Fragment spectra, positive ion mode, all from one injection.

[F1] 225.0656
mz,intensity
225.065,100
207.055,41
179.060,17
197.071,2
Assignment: [M+H]+ of C13H8N2O2, probably phenazine-1-carboxylic acid, O=C(O)c1cccc2nc3ccccc3nc12. Likely class: Diazanaphthalenes. Confidence 0.90. Retention time: 8.5 min.
Possible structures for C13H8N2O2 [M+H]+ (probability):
- phenazine-1-carboxylic acid, O=C(O)c1cccc2nc3ccccc3nc12 90%
- other 10%
Fragment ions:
- 225.065 C13H9N2O2+ (precursor)
- 207.055 C13H7N2O+ (H2O lost)
- 197.071 C12H9N2O+ (CO lost)
- 179.060 C12H7N2+ (CH2O2 lost)

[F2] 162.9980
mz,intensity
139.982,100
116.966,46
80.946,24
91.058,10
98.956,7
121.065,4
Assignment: Likely inorganic or metal-containing ion. Confidence 0.80. Retention time: 9.8 min.

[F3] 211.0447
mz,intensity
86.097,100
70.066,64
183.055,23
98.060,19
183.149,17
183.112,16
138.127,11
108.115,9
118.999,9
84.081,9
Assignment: Not annotated. Retention time: 10.0 min.

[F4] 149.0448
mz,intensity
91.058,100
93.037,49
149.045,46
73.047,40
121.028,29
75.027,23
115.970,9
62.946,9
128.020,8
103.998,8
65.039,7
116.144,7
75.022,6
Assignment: Unknown. Retention time: 9.8 min.

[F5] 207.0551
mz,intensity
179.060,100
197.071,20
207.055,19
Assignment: Ion formula C13H7N2O+; adduct and structure open. Confidence 0.95. Retention time: 9.5 min.
Possible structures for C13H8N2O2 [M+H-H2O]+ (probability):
- phenazine-1-carboxylic acid, O=C(O)c1cccc2nc3ccccc3nc12 30%
- other 70%
Fragment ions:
- 207.055 C13H7N2O+ (precursor)
- 179.060 C12H7N2+ (CO lost)

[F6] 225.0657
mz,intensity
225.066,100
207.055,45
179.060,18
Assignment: [M+H]+ of C13H8N2O2, probably phenazine-1-carboxylic acid, O=C(O)c1cccc2nc3ccccc3nc12. Likely class: Diazanaphthalenes. Confidence 0.90. Retention time: 9.0 min.
Possible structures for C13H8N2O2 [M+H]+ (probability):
- phenazine-1-carboxylic acid, O=C(O)c1cccc2nc3ccccc3nc12 90%
- other 10%
Fragment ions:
- 225.066 C13H9N2O2+ (precursor)
- 207.055 C13H7N2O+ (H2O lost)
- 179.060 C12H7N2+ (CH2O2 lost)

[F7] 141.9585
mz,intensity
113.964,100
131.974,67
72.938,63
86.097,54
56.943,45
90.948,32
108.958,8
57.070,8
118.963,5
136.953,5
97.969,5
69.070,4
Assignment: Likely inorganic or metal-containing ion. Confidence 0.80. Retention time: 9.4 min.

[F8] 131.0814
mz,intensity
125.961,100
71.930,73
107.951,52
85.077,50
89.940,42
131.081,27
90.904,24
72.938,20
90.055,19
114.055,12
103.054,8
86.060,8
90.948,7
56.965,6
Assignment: C5H11N2O2+; most likely C5H10N2O2 as [M+H]+. No structure assigned. Some main peaks are unassigned, so the spectrum may be mixed. Retention time: 9.8 min.

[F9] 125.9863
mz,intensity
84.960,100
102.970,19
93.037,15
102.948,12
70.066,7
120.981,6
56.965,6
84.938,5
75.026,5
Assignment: Likely inorganic or metal-containing ion. Confidence 0.80. Retention time: 8.5 min.

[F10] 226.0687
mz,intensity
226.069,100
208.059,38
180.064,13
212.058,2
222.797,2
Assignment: Ion formula C13H9N2O2+; adduct and structure open. What was isolated is the M+1 isotope of that ion. Retention time: 9.3 min.

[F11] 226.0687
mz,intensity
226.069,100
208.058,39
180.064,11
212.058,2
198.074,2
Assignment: Tentative composition C13H9N2O2+. What was isolated is the M+1 isotope of that ion. Retention time: 9.9 min.

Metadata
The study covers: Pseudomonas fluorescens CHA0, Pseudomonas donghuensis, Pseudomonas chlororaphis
Mass spectrometer: Q Exactive HF
Preparation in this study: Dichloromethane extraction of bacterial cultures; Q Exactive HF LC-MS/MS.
Extract: dichloromethane
Title: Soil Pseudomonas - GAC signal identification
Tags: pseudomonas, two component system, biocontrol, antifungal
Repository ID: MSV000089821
